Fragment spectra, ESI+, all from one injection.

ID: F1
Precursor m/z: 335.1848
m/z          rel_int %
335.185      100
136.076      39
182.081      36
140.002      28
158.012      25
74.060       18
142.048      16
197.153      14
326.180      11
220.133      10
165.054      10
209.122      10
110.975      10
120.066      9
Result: Small ions: 120.066 C4H10NO3+, 74.060 C3H8NO+. No confident formula. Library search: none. Retention 541 s.

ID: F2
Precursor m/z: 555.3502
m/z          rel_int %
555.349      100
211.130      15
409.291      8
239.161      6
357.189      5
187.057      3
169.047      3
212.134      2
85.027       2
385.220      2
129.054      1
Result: Mass differences fit C6H10O4 to 409.291. Assigned ions: 239.161 C12H24NaO3+, 211.130 C10H20NaO3+, 187.057 C6H12NaO5+, 169.047 C6H10NaO4+. Tentatively CCCCCCCCCC(CC(=O)O)OC(=O)CC(CCCCCCC)OC1OC(C)C(O)C(O)C1O or a related isomer (C28H52O9, [M+Na]+). Likely class: Fatty Acyls. Confidence 0.52. Retention 849 s.
Possible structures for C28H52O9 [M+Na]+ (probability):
CCCCCCCCCC(CC(=O)O)OC(=O)CC(CCCCCCC)OC1OC(C)C(O)C(O)C1O 40%
CCCCCCCCCC(CC(=O)OC(CCCCCCC)CC(=O)O)OC1OC(C)C(O)C(O)C1O 15%
other 45%

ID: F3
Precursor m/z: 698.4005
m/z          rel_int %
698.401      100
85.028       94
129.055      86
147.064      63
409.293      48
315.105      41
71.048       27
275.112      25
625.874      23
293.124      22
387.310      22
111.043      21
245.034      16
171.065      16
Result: Small ions: 129.055 C6H9O3+, 85.028 C4H5O2+. No confident formula. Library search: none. Retention 790 s.

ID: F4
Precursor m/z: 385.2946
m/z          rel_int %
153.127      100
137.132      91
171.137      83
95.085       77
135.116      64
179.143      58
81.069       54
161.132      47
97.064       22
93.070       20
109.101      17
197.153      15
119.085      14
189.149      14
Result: Tentative composition C22H41O5+. Confidence 0.72. Retention 815 s.

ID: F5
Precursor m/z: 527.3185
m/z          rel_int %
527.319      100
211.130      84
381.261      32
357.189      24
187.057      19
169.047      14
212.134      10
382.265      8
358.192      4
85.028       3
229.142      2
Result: Mass differences fit C6H10O4 to 381.261. Fragment formulas: 211.130 C10H20NaO3+, 187.057 C6H12NaO5+, 169.047 C6H10NaO4+. [M+Na]+ of C26H48O9; probably Rha-C10-C10, CCCCCCCC(CC(=O)O)OC(=O)CC(CCCCCCC)OC1OC(C)C(O)C(O)C1O or a near isomer. Likely class: Fatty Acyls. Confidence 0.81. Retention 767 s.
Possible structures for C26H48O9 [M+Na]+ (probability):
Rha-C10-C10, CCCCCCCC(CC(=O)O)OC(=O)CC(CCCCCCC)OC1OC(C)C(O)C(O)C1O 81%
other 19%

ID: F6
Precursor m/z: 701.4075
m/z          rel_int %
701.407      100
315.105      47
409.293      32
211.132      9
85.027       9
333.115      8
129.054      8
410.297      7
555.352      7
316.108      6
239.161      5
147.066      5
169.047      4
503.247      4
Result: Mass differences fit C6H10O4 to 555.352. Assigned ions: 211.132 C12H19O3+, 85.027 C4H5O2+. Tentatively CCCCCCCCCC(CC(=O)O)OC(=O)CC(CCCCCCC)OC1OC(C)C(O)C(O)C1OC1OC(C)C(O)C(O)C1O or a related isomer (C34H62O13, [M+Na]+). Likely class: Fatty Acyls. Confidence 0.52. Retention 789 s.
Possible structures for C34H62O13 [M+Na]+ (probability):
CCCCCCCCCC(CC(=O)O)OC(=O)CC(CCCCCCC)OC1OC(C)C(O)C(O)C1OC1OC(C)C(O)C(O)C1O 38%
other 62%

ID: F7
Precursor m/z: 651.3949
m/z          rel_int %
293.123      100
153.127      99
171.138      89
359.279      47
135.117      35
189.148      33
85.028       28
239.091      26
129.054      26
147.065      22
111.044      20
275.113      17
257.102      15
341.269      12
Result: Tentatively Rha-Rha-C10-C10, CCCCCCCC(CC(=O)O)OC(=O)CC(CCCCCCC)OC1OC(C)C(O)C(O)C1OC1OC(C)C(O)C(O)C1O or a related isomer (C32H58O13, [M+H]+). Likely class: Fatty Acyls. Confidence 0.51. Retention 716 s.
Possible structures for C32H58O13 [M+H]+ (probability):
Rha-Rha-C10-C10, CCCCCCCC(CC(=O)O)OC(=O)CC(CCCCCCC)OC1OC(C)C(O)C(O)C1OC1OC(C)C(O)C(O)C1O 45%
CCCCCCCC(CC(=O)O)OC(=O)CC(CCCCCCC)OC1OC(C)C(O)C(OC2OC(C)C(O)C(O)C2O)C1O 8%
other 47%

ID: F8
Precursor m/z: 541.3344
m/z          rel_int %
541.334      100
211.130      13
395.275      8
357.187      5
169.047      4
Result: Mass differences fit C6H10O4 to 395.275. C27H50NaO9+; most likely C27H50O9 as [M+Na]+. No structure assigned. Confidence 0.89. Retention 807 s.
Possible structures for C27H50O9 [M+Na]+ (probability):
CCCCCCCCC(CC(=O)O)OC(=O)CC(CCCCCCC)OC1OC(C)C(O)C(O)C1O (in silico) 9%
CCCCCCCCC(CC(=O)OC(CCCCCCC)CC(=O)O)OC1OC(C)C(O)C(O)C1O 7%
other 84%

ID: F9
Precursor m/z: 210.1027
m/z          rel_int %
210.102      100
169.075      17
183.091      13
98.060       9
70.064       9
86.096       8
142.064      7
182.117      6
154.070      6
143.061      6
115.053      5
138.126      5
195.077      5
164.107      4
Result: Mass differences fit HCN to 183.091. Peaks explained: 183.091 C12H11N2+, 169.075 C11H9N2+, 142.064 C10H8N+, 115.053 C9H7+. Ion formula C13H12N3+; adduct and structure open. Retention 443 s.

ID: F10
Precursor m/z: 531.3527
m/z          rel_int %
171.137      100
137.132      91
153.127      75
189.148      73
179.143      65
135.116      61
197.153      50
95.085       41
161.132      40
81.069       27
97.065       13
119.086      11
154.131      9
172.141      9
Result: Peaks explained: 189.148 C10H21O3+, 171.137 C10H19O2+, 153.127 C10H17O+, 137.132 C10H17+. C28H51O9+; most likely C28H50O9 as [M+H]+. No structure assigned. Likely class: Fatty Acyls. Confidence 0.94. Retention 816 s.
Possible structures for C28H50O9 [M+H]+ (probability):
CCCCCCC=CCC(CC(=O)OC(CCCCCCC)CC(=O)O)OC1OC(C)C(O)C(O)C1O 30%
CCCCCCC=CCC(CC(=O)O)OC(=O)CC(CCCCCCC)OC1OC(C)C(O)C(O)C1O (in silico) 5%
other 65%

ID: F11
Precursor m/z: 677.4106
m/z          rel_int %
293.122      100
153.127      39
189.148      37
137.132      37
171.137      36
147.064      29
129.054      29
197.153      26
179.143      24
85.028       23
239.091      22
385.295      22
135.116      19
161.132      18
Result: Fragments: 293.122 C12H21O8+, 189.148 C10H21O3+, 171.137 C10H19O2+, 153.127 C10H17O+, 147.064 C6H11O4+, 137.132 C10H17+. C34H61O13+; most likely C34H60O13 as [M+H]+. No structure assigned. Likely class: Fatty Acyls. Confidence 0.80. Retention 759 s.
Possible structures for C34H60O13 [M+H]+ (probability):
CCCCCCCC=CC(CC(=O)O)OC(=O)CC(CCCCCCC)OC1OC(C)C(O)C(O)C1OC1OC(C)C(O)C(O)C1O (in silico) 10%
CCCCCC=CCCC(CC(=O)OC(CCCCCCC)CC(=O)O)OC1OC(C)C(O)C(O)C1OC1OC(C)C(O)C(O)C1O 3%
other 87%

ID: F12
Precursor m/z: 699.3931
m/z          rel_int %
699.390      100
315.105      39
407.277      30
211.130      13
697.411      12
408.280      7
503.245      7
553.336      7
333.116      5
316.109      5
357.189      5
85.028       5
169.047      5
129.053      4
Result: Mass differences fit C6H10O4 to 553.336. C34H60NaO13+; most likely C34H60O13 as [M+Na]+. No structure assigned. Likely class: Fatty Acyls. Confidence 0.96. Retention 761 s.
Possible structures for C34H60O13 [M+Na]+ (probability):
CCCCCCCC=CC(CC(=O)O)OC(=O)CC(CCCCCCC)OC1OC(C)C(O)C(O)C1OC1OC(C)C(O)C(O)C1O (in silico) 12%
other 88%

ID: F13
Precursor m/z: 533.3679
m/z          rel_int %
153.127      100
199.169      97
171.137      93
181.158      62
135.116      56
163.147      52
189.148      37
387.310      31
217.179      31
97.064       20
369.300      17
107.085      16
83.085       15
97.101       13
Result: Mass differences fit C6H10O4 to 387.310. Tentatively CCCCCCCCCC(CC(=O)OC(CCCCCCC)CC(=O)O)OC1OC(C)C(O)C(O)C1O or a related isomer (C28H52O9, [M+H]+). Likely class: Fatty Acyls. Confidence 0.52. Retention 849 s.
Possible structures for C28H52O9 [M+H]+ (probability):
CCCCCCCCCC(CC(=O)OC(CCCCCCC)CC(=O)O)OC1OC(C)C(O)C(O)C1O 26%
CCCCCCCCCC(CC(=O)O)OC(=O)CC(CCCCCCC)OC1OC(C)C(O)C(O)C1O 18%
other 56%

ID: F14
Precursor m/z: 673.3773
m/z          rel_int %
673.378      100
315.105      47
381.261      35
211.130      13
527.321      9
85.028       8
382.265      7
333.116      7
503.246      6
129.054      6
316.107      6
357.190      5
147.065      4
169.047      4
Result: Mass differences fit C6H10O4 to 527.321. Assigned ions: 211.130 C10H20NaO3+, 147.065 C6H11O4+, 129.054 C6H9O3+, 85.028 C4H5O2+. Tentatively Rha-Rha-C10-C10, CCCCCCCC(CC(=O)O)OC(=O)CC(CCCCCCC)OC1OC(C)C(O)C(O)C1OC1OC(C)C(O)C(O)C1O or a related isomer (C32H58O13, [M+Na]+). Likely class: Fatty Acyls. Confidence 0.65. Retention 716 s.
Possible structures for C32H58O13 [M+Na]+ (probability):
Rha-Rha-C10-C10, CCCCCCCC(CC(=O)O)OC(=O)CC(CCCCCCC)OC1OC(C)C(O)C(O)C1OC1OC(C)C(O)C(O)C1O 65%
CCCCCCCC(CC(=O)O)OC(=O)CC(CCCCCCC)OC1OC(C)C(O)C(OC2OC(C)C(O)C(O)C2O)C1O 6%
CCCCCCCC(CC(=O)O)OC(=O)CC(CCCCCCC)OC1(OC2OC(C)C(O)C(O)C2O)COC(C)C(O)C1O 5%
CCCCCC(C)C(CC(=O)O)OC(=O)CC(OC1OC(C)C(O)C(O)C1OC1OC(C)C(O)C(O)C1O)C(C)CCCCC 4%
other 20%

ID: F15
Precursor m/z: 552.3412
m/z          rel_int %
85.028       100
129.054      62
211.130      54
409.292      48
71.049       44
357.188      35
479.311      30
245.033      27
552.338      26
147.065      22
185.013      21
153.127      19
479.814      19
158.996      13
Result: Small ions: 85.028 C4H5O2+. No confident formula. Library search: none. Retention 850 s.

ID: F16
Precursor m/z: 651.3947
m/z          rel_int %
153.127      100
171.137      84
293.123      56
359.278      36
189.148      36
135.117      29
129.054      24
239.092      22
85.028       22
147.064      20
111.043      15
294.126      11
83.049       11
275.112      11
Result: Tentatively Rha-Rha-C10-C10, CCCCCCCC(CC(=O)O)OC(=O)CC(CCCCCCC)OC1OC(C)C(O)C(O)C1OC1OC(C)C(O)C(O)C1O or a related isomer (C32H58O13, [M+H]+). Likely class: Fatty Acyls. Confidence 0.51. Retention 767 s.
Possible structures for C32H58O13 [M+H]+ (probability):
Rha-Rha-C10-C10, CCCCCCCC(CC(=O)O)OC(=O)CC(CCCCCCC)OC1OC(C)C(O)C(O)C1OC1OC(C)C(O)C(O)C1O 30%
CCCCCCCC(CC(=O)O)OC(=O)CC(CCCCCCC)OC1OC(C)C(O)C(OC2OC(C)C(O)C(O)C2O)C1O 8%
other 62%

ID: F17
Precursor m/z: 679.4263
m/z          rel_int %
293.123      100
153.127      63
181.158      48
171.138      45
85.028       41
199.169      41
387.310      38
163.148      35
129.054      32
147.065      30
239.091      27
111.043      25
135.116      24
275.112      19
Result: Main product ions: 293.123 C12H21O8+, 153.127 C10H17O+. Tentatively CCCCCCCCCC(CC(=O)OC(CCCCCCC)CC(=O)O)OC1OC(C)C(O)C(O)C1OC1OC(C)C(O)C(O)C1O or a related isomer (C34H62O13, [M+H]+). Likely class: Fatty Acyls. Confidence 0.52. Retention 791 s.
Possible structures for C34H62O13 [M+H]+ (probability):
CCCCCCCCCC(CC(=O)OC(CCCCCCC)CC(=O)O)OC1OC(C)C(O)C(O)C1OC1OC(C)C(O)C(O)C1O 18%
CCCCCCCCCC(CC(=O)O)OC(=O)CC(CCCCCCC)OC1OC(C)C(O)C(O)C1OC1OC(C)C(O)C(O)C1O 14%
other 68%

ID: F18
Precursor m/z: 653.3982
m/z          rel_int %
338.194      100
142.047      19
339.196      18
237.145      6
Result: [2M+Na]+ of C16H29NO5; probably 4-hydroxy-2-(3-oxododecanoylamino)butanoic acid, CCCCCCCCCC(=O)CC(=O)NC(CCO)C(=O)O or a near isomer. Likely class: Carboxylic acids and derivatives. Another ion of the same compound would help confirm this. Confidence 0.79. Retention 542 s.

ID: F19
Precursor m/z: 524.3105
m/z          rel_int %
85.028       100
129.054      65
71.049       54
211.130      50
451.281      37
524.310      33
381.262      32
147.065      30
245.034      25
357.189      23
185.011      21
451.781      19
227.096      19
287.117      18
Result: Small ions: 85.028 C4H5O2+. No confident formula. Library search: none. Retention 765 s.

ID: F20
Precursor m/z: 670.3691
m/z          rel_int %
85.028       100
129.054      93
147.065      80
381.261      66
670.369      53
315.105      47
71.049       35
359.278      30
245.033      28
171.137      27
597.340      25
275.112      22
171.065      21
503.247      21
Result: Small ions: 85.028 C4H5O2+. No confident formula. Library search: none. Retention 717 s.

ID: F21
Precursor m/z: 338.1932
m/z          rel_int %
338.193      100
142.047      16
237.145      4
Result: Assigned ions: 237.145 C12H22NaO3+, 142.047 C4H9NNaO3+. Tentative composition C16H29NNaO5+. Confidence 0.81. Retention 538 s.

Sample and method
Species: Burkholderia
Instrument: impact
Sample: extract: ethyl acetate; strain: Burkholderia dolosa AU1058; medium: LB; time: 48 h
Dataset: Burkholderia trimethoprim LB
Tags: Burkholderia, Trimethoprim
MassIVE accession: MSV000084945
